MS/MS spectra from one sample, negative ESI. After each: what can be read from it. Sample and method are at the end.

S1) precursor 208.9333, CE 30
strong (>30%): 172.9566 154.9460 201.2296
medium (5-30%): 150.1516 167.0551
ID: Reads as inorganic or metal-containing ion. Observed at 2.8 min.

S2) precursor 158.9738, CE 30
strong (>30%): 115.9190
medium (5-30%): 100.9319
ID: Reads as inorganic or metal-containing ion. Observed at 2.8 min.

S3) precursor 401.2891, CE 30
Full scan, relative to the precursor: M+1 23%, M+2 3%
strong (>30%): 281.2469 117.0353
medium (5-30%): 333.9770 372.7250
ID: Ion formula C22H41O6-; adduct and structure open. Observed at 2.8 min.
Peaks: 281.2469 C18H33O2-

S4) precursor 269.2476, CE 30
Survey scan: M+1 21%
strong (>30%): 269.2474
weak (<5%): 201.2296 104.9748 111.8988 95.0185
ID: Ion formula C17H33O2-; adduct and structure open. Observed at 2.8 min.

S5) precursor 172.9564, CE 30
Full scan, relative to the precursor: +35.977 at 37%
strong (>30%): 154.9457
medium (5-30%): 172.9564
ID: Tentative composition C7H3Cl2O-. Possibly formed in the source. Observed at 2.8 min.

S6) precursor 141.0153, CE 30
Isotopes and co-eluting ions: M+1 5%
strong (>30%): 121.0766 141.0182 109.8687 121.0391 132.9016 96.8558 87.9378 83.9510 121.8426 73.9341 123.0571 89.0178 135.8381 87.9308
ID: Reads as inorganic or metal-containing ion. Observed at 2.8 min.

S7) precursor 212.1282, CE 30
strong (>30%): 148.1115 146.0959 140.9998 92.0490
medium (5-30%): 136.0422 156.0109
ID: Precursor loses CH2O2 + H2O to 148.1115. The spectrum may be mixed. Observed at 2.8 min.

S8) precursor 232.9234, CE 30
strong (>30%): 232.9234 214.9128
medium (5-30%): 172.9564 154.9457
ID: Reads as inorganic or metal-containing ion. Observed at 2.8 min.

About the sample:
MS platform: Thermo Q Exactive Plus Orbitrap
Study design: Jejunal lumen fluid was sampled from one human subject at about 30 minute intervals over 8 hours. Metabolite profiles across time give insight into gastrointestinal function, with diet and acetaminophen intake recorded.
Method: CSH, negative mode
Run type: pooled QC
Run details: material: Jejunum
Dataset: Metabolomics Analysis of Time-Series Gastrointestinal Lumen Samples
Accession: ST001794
